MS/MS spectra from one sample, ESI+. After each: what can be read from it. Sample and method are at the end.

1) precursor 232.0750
62.970:1 83.061:1 95.049:1 97.961:1 105.034:26[C7H5O+] 148.086:1 150.066:4 173.095:1 176.061:2 177.070:5[C14H9+] 195.080:2 203.073:5[C15H9N+•] 204.080:24[C15H10N+] 205.075:1 213.081:1 222.091:6 232.075:100[C16H10NO+ (precursor)]
Assignment: [M+H-H2O]+ of C16H11NO2; a weak lead is 2-Cyano-3,3-diphenylacrylic acid, N#CC(C(=O)O)=C(c1ccccc1)c1ccccc1 or something close to it. Class: Benzene and substituted derivatives. (p = 0.62). RT = 474 s.
Possible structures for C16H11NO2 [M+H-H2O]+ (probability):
2-Cyano-3,3-diphenylacrylic acid, N#CC(C(=O)O)=C(c1ccccc1)c1ccccc1 (0.40)
none of these (0.60)

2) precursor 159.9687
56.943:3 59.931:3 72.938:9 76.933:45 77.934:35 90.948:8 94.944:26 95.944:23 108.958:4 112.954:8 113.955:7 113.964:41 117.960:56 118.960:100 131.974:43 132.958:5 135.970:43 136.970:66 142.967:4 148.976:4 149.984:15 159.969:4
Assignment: Likely inorganic or metal-containing ion. (p = 0.80). RT = 717 s

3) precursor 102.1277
53.003:2 57.070:1 58.066:2 60.045:7 60.081:61[C3H10N+] 61.040:11 61.048:2 74.097:4[C4H12N+] 102.128:100[C6H16N+ (precursor)]
Assignment: Best ion formula, uncertain: C6H16N+. The call may need more than this one scan. (p = 0.73). RT = 556 s

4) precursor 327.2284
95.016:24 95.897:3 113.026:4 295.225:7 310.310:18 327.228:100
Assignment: Best ion formula, uncertain: C20H32NaO2+. RT = 418 s

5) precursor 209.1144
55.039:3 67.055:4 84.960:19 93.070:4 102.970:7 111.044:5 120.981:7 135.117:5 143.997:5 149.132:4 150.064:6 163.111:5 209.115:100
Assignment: Best ion formula, uncertain: C10H18NaO3+. Another ion of the same compound would help confirm this. RT = 226 s

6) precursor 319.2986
55.055:6[C4H7+] 57.070:7[C4H9+] 67.055:46[C5H7+] 69.070:14[C5H9+] 71.086:5[C5H11+] 79.054:9[C6H7+] 81.070:86[C6H9+] 83.086:16[C6H11+] 93.070:16[C7H9+] 95.086:95[C7H11+] 97.101:12[C7H13+] 105.070:5[C8H9+] 107.086:10[C8H11+] 109.101:59[C8H13+] 119.086:5[C9H11+] 121.101:25[C9H13+] 123.117:33[C9H15+] 133.101:8[C10H13+] 135.117:15[C10H15+] 137.132:14[C10H17+] 147.116:6[C11H15+] 149.132:7[C11H17+] 151.148:7[C11H19+] 161.132:5[C12H17+] 165.163:5[C12H21+] 175.148:6[C13H19+] 301.288:19[C22H37+] 319.298:100[C22H39O+ (precursor)]
Assignment: Likely formula C22H40O2 ([M+H-H2O]+, ion C22H39O+). Class: Fatty Acyls. (p = 0.84). RT = 440 s

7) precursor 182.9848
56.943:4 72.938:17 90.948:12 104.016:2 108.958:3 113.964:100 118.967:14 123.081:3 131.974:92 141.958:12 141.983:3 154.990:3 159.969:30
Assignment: Likely inorganic or metal-containing ion. (p = 0.80). RT = 103 s

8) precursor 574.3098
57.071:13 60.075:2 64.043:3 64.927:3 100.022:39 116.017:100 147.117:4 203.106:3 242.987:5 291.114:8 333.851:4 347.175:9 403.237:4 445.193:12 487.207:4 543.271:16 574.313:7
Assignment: Losses from the precursor: CH5N to 543.271. Small ions: 57.071 C4H9+. No formula scored well. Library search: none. RT = 531 s

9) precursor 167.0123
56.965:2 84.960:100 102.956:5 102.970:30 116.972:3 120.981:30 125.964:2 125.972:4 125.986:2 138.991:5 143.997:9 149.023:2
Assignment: Likely inorganic or metal-containing ion. (p = 0.80). RT = 496 s

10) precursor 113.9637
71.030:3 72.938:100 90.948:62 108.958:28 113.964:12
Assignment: Probably not a sample metabolite as such: iron adduct ion, FeC2H4NO+. (p = 0.97). RT = 220 s

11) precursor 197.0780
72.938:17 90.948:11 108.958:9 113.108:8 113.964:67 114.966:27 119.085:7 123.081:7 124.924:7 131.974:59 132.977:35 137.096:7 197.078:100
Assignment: Likely inorganic or metal-containing ion. (p = 0.80). RT = 207 s

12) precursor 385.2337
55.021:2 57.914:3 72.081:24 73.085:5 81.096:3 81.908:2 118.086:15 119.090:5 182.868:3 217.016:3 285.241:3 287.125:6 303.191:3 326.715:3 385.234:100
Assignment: Best ion formula, uncertain: C22H34NaO4+. RT = 514 s

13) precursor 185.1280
84.960:3 98.060:7[C5H8NO+] 100.076:7[C5H10NO+] 125.107:26[C7H13N2+] 126.091:100[C7H12NO+] 143.118:13[C7H15N2O+] 185.128:17[C9H17N2O2+ (precursor)]
Assignment: [M+H]+ of C9H16N2O2, probably N-[3-(2-oxopyrrolidin-1-yl)propyl]acetamide, CC(=O)NCCCN1CCCC1=O. (p = 0.76). RT = 33 s.
Possible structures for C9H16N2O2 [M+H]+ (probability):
N-[3-(2-oxopyrrolidin-1-yl)propyl]acetamide, CC(=O)NCCCN1CCCC1=O (0.76)
none of these (0.24)

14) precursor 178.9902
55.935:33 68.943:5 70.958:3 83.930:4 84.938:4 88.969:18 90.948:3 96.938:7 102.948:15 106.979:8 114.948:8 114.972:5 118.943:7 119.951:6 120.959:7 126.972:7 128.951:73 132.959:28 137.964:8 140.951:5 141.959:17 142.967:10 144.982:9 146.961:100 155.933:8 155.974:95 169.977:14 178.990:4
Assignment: Likely inorganic or metal-containing ion. (p = 0.80). RT = 721 s

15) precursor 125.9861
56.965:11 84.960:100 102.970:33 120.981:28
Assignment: Probably not a sample metabolite as such: calcium adduct ion, CaC3H4NO2+. (p = 0.65). RT = 200 s

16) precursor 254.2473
55.055:17[C4H7+] 57.071:33[C4H9+] 67.055:14[C5H7+] 69.070:64[C5H9+] 71.086:20[C5H11+] 81.070:31[C6H9+] 83.086:70[C6H11+] 93.070:15[C7H9+] 95.086:26[C7H11+] 97.065:15[C6H9O+] 97.101:51[C7H13+] 100.076:20[C5H10NO+] 107.086:14[C8H11+] 109.101:28[C8H13+] 111.081:15[C7H11O+] 111.117:23[C8H15+] 114.091:24[C6H12NO+] 121.101:24[C9H13+] 123.117:15[C9H15+] 125.096:16[C8H13O+] 128.107:14[C7H14NO+] 135.117:26[C10H15+] 149.132:25 153.127:9[C10H17O+] 163.148:16 219.210:40[C16H27+] 237.221:32[C16H29O+] 254.247:100[C16H32NO+ (precursor)]
Assignment: Likely formula C16H31NO ([M+H]+, ion C16H32NO+). Class: Fatty Acyls. (p = 0.75). RT = 544 s

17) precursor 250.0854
104.049:2 105.034:29[C7H5O+] 175.038:2 177.069:2 182.096:2 203.072:3 204.080:24[C15H10N+] 222.091:6[C15H12NO+] 232.075:100[C16H10NO+] 250.086:27[C16H12NO2+ (precursor)]
Assignment: Tentatively 2-Cyano-3,3-diphenylacrylic acid, N#CC(C(=O)O)=C(c1ccccc1)c1ccccc1 (C16H11NO2, [M+H]+). (p = 0.68). RT = 474 s.
Possible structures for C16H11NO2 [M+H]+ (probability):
2-Cyano-3,3-diphenylacrylic acid, N#CC(C(=O)O)=C(c1ccccc1)c1ccccc1 (0.68)
none of these (0.32)

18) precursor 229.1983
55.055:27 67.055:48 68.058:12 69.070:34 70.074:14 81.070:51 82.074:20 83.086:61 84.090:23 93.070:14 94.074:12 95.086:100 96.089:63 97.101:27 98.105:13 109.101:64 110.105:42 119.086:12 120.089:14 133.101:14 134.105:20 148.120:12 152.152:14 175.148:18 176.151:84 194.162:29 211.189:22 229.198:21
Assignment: Composition C13H26NO2+; not identified further. What was isolated is the M+1 isotope of that ion. (p = 0.98). RT = 493 s

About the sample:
Source: Homo sapiens
Acquired on: Q Exactive
Study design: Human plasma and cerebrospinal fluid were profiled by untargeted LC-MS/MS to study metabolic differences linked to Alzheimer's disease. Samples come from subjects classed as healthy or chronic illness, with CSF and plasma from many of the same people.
This injection: material: cerebrospinal fluid; extract: methanol-water (4:1); clinical group: Alzheimer's disease or chronic illness; method: C18 reverse phase, positive mode, Q Exactive
Project: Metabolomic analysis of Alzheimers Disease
